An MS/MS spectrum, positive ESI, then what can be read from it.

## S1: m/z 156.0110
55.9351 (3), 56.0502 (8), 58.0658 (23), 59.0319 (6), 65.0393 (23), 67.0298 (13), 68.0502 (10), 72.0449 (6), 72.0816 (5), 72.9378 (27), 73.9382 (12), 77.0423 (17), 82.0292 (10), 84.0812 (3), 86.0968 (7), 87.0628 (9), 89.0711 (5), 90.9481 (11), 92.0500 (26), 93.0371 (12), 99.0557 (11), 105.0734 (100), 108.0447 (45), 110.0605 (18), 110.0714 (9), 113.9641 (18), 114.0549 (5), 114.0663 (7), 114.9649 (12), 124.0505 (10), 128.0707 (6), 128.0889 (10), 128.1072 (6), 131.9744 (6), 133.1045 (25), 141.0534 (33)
Ion formula probably C6H6NO2S+. This scan alone may not settle the call. Elutes at 4.3 min.

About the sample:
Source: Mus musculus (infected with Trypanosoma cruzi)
Acquired on: Q Exactive
Study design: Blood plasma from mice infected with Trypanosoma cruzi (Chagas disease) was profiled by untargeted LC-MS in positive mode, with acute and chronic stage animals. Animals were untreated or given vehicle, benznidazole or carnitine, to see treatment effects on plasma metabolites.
Latitude and longitude as deposited: 35.19 N, 97.44 W
Treatment: benznidazole
Method: polar C18, positive mode, Q Exactive
Extract: methanol (100%)
Material: blood plasma
Health: acute Chagas disease
Dataset: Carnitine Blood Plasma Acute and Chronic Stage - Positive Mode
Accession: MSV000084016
